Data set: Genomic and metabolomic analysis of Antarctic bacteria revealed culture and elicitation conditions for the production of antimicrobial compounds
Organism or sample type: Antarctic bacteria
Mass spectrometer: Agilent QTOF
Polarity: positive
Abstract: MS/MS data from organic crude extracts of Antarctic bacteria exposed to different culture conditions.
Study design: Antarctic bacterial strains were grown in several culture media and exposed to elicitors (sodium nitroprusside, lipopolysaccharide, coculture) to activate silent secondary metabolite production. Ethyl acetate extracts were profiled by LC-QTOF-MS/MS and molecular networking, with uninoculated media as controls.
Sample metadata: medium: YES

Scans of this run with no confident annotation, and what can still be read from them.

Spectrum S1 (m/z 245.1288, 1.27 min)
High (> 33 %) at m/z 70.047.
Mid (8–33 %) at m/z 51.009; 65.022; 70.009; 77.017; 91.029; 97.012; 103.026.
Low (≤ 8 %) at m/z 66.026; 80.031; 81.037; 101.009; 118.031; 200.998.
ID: Ion formula probably C14H17N2O2+. This scan alone may not settle the call. Some main peaks are unassigned, so the spectrum may be mixed.

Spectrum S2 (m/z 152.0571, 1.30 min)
High (> 33 %) at m/z 53.014 [C2HN2+].
Mid (8–33 %) at m/z 54.016; 55.031; 66.019; 70.065; 73.004.
Low (≤ 8 %) at m/z 53.994.
ID: Composition C5H6N5O+; not identified further. This scan alone may not settle the call.

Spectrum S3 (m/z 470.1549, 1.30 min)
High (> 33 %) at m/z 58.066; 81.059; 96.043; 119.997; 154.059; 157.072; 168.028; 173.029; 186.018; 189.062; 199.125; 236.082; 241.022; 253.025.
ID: By mass alone: 58.066 C3H8N+.

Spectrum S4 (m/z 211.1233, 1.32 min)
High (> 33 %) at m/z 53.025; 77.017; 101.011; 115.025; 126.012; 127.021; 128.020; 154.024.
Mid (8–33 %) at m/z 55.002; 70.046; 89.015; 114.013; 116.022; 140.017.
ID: Ion formula probably C14H15N2+. This scan alone may not settle the call. Some main peaks are unassigned, so the spectrum may be mixed.

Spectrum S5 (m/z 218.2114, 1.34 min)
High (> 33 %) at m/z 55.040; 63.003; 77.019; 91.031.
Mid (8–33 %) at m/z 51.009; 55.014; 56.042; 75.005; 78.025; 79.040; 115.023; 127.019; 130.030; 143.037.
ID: Ion formula probably C12H28NO2+. This scan alone may not settle the call. Some main peaks are unassigned, so the spectrum may be mixed.

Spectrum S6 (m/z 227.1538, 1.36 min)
High (> 33 %) at m/z 65.038 [C5H5+]; 91.054 [C7H7+].
Mid (8–33 %) at m/z 51.023 [C4H3+]; 54.033 [C3H4N+]; 55.052; 68.048 [C4H6N+]; 77.039 [C6H5+]; 80.050 [C5H6N+]; 92.058; 94.063 [C6H8N+]; 98.096 [C6H12N+]; 115.049; 128.051; 166.065.
ID: Likely formula C15H18N2 ([M+H]+, ion C15H19N2+).
Ranked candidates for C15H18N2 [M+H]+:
4,4'-Methylenebis(2-methylaniline), Cc1cc(Cc2ccc(N)c(C)c2)ccc1N 0.18
something else 0.82

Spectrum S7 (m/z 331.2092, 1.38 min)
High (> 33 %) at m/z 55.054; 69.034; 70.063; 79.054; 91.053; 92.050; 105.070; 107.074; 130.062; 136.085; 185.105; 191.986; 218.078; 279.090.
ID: By mass alone: 105.070 C8H9+, 92.050 C6H6N+, 55.054 C4H7+.

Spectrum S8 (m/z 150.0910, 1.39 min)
High (> 33 %) at m/z 51.022 [C4H3+]; 52.029; 53.038 [C4H5+]; 66.045; 69.006; 77.038 [C6H5+].
Mid (8–33 %) at m/z 54.034 [C3H4N+]; 54.042; 65.037 [C5H5+]; 65.963; 66.033 [C4H4N+]; 78.033 [C5H4N+]; 91.043; 92.049 [C6H6N+].
ID: Ion formula probably C9H12NO+.

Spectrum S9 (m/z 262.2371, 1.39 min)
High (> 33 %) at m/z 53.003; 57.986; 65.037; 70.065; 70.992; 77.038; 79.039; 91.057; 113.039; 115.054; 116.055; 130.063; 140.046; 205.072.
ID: Ion formula probably C14H32NO3+. This scan alone may not settle the call. Some main peaks are unassigned, so the spectrum may be mixed.

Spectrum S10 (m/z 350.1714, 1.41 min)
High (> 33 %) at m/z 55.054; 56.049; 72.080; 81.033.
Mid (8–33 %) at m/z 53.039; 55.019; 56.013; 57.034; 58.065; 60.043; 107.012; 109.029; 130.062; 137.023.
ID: By mass alone: 72.080 C4H10N+, 60.043 C2H6NO+, 58.065 C3H8N+, 57.034 C3H5O+, 56.049 C3H6N+, 56.013 C2H2NO+, 55.054 C4H7+, 55.019 C3H3O+, 53.039 C4H5+. Candidate ion formulas, none certain: C22H24NO3+ (97% of fragment height).

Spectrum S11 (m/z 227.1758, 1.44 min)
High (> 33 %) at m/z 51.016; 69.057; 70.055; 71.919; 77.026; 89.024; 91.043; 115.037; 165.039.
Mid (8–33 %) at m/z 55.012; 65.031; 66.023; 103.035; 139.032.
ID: Ion formula probably C12H23N2O2+. This scan alone may not settle the call. Some main peaks are unassigned, so the spectrum may be mixed.

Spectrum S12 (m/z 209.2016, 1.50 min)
High (> 33 %) at m/z 55.055 [C4H7+].
Mid (8–33 %) at m/z 51.023 [C4H3+]; 53.037 [C4H5+]; 54.041; 58.993; 63.009; 88.029; 89.040 [C7H5+]; 101.039; 142.066.
Low (≤ 8 %) at m/z 78.032 [C5H4N+]; 81.043 [C4H5N2+]; 102.032; 140.046.
ID: Likely formula C13H24N2 ([M+H]+, ion C13H25N2+). This scan alone may not settle the call.

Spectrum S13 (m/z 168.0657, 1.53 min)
High (> 33 %) at m/z 51.022 [C4H3+]; 54.034 [C3H4N+]; 55.053 [C4H7+]; 63.022 [C5H3+]; 68.995; 93.056.
Mid (8–33 %) at m/z 53.038 [C4H5+]; 56.009; 56.039; 56.053; 58.030 [C2H4NO+]; 75.021; 83.035; 97.045.
ID: Likely formula C8H9NO3 ([M+H]+, ion C8H10NO3+).

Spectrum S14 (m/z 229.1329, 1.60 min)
High (> 33 %) at m/z 53.038 [C4H5+]; 65.039 [C5H5+]; 77.038 [C6H5+]; 80.050 [C5H6N+].
Mid (8–33 %) at m/z 51.023 [C4H3+]; 56.049 [C3H6N+]; 74.013; 78.042; 89.041; 91.056; 92.049 [C6H6N+]; 115.053 [C9H7+]; 117.056; 130.062.
ID: Ion formula probably C14H17N2O+.
Ranked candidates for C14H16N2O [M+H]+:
COc1ccc(C2NCCn3cccc32)cc1 0.22
Boseongazepine C, CC=C1CC2CNc3ccccc3C(=O)N2C1 0.04
something else 0.74

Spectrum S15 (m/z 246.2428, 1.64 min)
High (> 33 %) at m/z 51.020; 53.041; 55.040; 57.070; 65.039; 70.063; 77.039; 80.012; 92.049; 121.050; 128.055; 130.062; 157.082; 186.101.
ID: Composition C14H32NO2+; not identified further. This scan alone may not settle the call. Some main peaks are unassigned, so the spectrum may be mixed.

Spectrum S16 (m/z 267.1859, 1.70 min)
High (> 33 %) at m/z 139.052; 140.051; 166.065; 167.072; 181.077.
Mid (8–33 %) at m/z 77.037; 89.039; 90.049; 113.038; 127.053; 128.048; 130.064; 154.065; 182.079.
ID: Likely calcium adduct ion: CaC14H29NO+.

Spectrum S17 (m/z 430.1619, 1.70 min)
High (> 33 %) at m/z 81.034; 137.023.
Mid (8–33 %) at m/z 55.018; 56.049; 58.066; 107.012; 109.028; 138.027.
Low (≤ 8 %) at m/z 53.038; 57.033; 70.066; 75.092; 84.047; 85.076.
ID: By mass alone: 58.066 C3H8N+, 57.033 C3H5O+, 56.049 C3H6N+, 55.018 C3H3O+. Candidate ion formulas, none certain: C18H28N3O7S+ (89% of fragment height).

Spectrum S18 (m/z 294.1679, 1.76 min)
High (> 33 %) at m/z 55.052; 63.025; 66.984; 77.037; 79.027; 79.053; 80.049 [C5H6N+]; 115.054 [C9H7+]; 116.046 [C6H7NNa+]; 120.976; 139.053 [C11H7+]; 167.075; 269.107; 277.150.
ID: Ion formula probably C14H25NNaO4+. This ion alone may not settle the call.

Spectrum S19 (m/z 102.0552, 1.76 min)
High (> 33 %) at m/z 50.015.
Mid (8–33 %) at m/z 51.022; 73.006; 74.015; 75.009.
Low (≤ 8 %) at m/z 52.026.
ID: Ion formula probably C4H8NO2+.

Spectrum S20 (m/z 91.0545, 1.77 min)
High (> 33 %) at m/z 51.024 [C4H3+]; 61.006; 62.011.
Mid (8–33 %) at m/z 50.015; 63.023 [C5H3+]; 64.028; 83.998.
Low (≤ 8 %) at m/z 74.015.
ID: Ion formula probably C7H7+.

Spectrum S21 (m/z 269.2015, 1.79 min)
High (> 33 %) at m/z 80.049 [C5H6N+]; 107.061 [C6H7N2+].
Mid (8–33 %) at m/z 53.040 [C4H5+]; 66.045; 91.054 [C7H7+]; 93.056; 115.056; 166.062; 167.073.
Low (≤ 8 %) at m/z 51.022 [C4H3+]; 77.037 [C6H5+ phenyl]; 92.053; 108.063; 168.074.
ID: [M+H]+ of C18H24N2, probably 6PPD, CC(C)CC(C)Nc1ccc(Nc2ccccc2)cc1. Class: Organonitrogen compounds.
Ranked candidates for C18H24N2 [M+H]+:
6PPD, CC(C)CC(C)Nc1ccc(Nc2ccccc2)cc1 0.87
4-N-hexan-2-yl-1-N-phenylbenzene-1,4-diamine, CCCCC(C)Nc1ccc(Nc2ccccc2)cc1 0.04
something else 0.09

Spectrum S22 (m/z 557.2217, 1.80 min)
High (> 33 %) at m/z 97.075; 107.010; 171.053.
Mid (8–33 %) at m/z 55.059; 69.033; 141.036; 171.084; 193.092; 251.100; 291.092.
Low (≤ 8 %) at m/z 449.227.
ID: Candidate ion formulas, none certain: C27H33N4O9+ (88% of fragment height).

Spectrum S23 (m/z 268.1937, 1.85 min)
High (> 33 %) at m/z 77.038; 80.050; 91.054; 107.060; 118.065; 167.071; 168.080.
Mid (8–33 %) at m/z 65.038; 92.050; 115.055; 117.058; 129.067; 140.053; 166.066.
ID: By mass alone: 80.050 C5H6N+.

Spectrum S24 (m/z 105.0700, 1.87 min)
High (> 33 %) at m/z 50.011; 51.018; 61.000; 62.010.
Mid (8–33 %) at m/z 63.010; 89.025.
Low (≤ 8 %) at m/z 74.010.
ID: Composition C8H9+; not identified further. Some main peaks are unassigned, so the spectrum may be mixed.

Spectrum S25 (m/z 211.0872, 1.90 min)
High (> 33 %) at m/z 63.023 [C5H3+]; 65.038 [C5H5+]; 89.038 [C7H5+]; 113.038 [C9H5+]; 114.040; 115.055 [C9H7+]; 140.050 [C10H6N+].
Mid (8–33 %) at m/z 53.039 [C4H5+]; 75.022; 90.046; 116.057; 117.057; 139.053 [C11H7+]; 141.057.
ID: Likely formula C13H10N2O ([M+H]+, ion C13H11N2O+).

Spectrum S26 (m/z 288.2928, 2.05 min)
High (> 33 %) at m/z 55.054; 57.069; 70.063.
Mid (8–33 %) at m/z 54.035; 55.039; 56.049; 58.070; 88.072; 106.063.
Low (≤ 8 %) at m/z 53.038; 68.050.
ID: By mass alone: 68.050 C4H6N+, 57.069 C4H9+, 56.049 C3H6N+, 55.054 C4H7+, 54.035 C3H4N+.

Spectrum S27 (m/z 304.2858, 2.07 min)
High (> 33 %) at m/z 56.049 [C3H6N+]; 57.068.
Mid (8–33 %) at m/z 55.053 [C4H7+]; 57.055; 58.068; 59.036; 74.059 [C3H8NO+]; 88.076 [C4H10NO+].
Low (≤ 8 %) at m/z 54.035; 58.034; 68.997; 118.086.
ID: Likely formula C17H37NO3 ([M+H]+, ion C17H38NO3+).
Ranked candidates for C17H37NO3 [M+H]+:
N,N-bis(2-hydroxyethyl)tridecan-1-amine oxide, CCCCCCCCCCCCC[N+]([O-])(CCO)CCO 0.12
CCCCCCCCCCCC[N+]([O-])(CCO)CCCO (in silico) 0.03
something else 0.85

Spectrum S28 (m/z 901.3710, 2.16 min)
High (> 33 %) at m/z 195.064; 281.099; 367.134.
Mid (8–33 %) at m/z 213.072 [C8H14NaO5+]; 282.101; 299.110; 368.137; 453.176.
Low (≤ 8 %) at m/z 385.142; 386.144; 471.187; 540.206.
ID: [M+Na]+ of C40H62O21, probably CC(O)CC(=O)OC(C)CC(=O)OC(C)CC(=O)OC(C)CC(=O)OC(C)CC(=O)OC(C)CC(=O)OC(C)CC(=O)OC(C)CC(=O)OC(C)CC(=O)OC(C)CC(=O)O. Class: Carboxylic acids and derivatives.
Ranked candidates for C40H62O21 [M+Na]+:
CC(O)CC(=O)OC(C)CC(=O)OC(C)CC(=O)OC(C)CC(=O)OC(C)CC(=O)OC(C)CC(=O)OC(C)CC(=O)OC(C)CC(=O)OC(C)CC(=O)OC(C)CC(=O)O 0.75
something else 0.25

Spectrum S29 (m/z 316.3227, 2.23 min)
High (> 33 %) at m/z 70.066 [C4H8N+].
Mid (8–33 %) at m/z 55.041; 55.055 [C4H7+]; 56.047; 57.069 [C4H9+]; 71.083; 88.072; 133.086; 134.087; 136.020; 189.904.
Low (≤ 8 %) at m/z 58.072; 271.130.
ID: Composition C19H42NO2+; not identified further. This scan alone may not settle the call.
